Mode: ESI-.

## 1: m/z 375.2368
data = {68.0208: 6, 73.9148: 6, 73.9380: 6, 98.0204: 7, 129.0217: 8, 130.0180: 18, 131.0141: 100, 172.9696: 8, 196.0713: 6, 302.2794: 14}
Candidate ion formulas, none certain: C23H35O2S- (score 0.09, explains 35%). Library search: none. tR 15.1 min. CE 40.

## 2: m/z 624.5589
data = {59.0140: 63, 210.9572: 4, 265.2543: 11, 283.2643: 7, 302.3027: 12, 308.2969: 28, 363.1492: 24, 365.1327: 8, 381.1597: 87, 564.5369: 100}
A weak lead: Cer 36:1;O2, C36H71NO3, [M+CH3COO]-. Another ion of the same compound would help confirm this. tR 15.4 min. CE 40.
Assigned peaks: m/z 564.5369 C36H70NO3- | m/z 308.2969 C20H38NO- | m/z 283.2643 C18H35O2- | m/z 265.2543 C18H33O- | m/z 59.0140 C2H3O2-

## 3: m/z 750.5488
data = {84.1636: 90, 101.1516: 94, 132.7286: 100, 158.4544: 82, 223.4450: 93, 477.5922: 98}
Tentative composition C43H77NO7P-. A better scan would help confirm this. Much of the strong signal is not assigned to this ion. tR 16.0 min. CE 40.

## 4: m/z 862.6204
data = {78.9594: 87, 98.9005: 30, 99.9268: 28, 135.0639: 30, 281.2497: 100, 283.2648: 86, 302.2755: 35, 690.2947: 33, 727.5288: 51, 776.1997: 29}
Tentative composition C46H89NO11P-. tR 16.3 min. CE 40.
Assigned peaks: m/z 727.5288 C41H76O8P- | m/z 283.2648 C18H35O2- | m/z 281.2497 C18H33O2- | m/z 78.9594 O3P-

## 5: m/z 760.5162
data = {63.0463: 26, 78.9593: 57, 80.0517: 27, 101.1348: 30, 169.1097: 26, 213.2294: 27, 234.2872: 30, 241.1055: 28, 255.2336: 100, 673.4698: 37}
Tentative composition C40H75NO10P-. Likely class: Glycerophospholipids. tR 16.6 min. CE 40.
Assigned peaks: m/z 255.2336 C16H31O2- | m/z 101.1348 C7H17- | m/z 80.0517 C5H6N- | m/z 78.9593 O3P- | m/z 63.0463 C2H7O2-

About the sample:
Organism or sample type: Mus musculus
MS platform: Thermo Q Exactive HF hybrid Orbitrap
Preparation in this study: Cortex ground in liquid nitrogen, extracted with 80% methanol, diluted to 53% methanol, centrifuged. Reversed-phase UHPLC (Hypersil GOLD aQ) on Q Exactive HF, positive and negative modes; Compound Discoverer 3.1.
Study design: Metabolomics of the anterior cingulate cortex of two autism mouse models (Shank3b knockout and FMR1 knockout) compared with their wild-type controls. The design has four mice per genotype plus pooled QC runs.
Sample: genotype: Shank3b knockout; material: anterior cingulate cortex; treatment: KO; sample source: Anterior Cingulate Cortex
Data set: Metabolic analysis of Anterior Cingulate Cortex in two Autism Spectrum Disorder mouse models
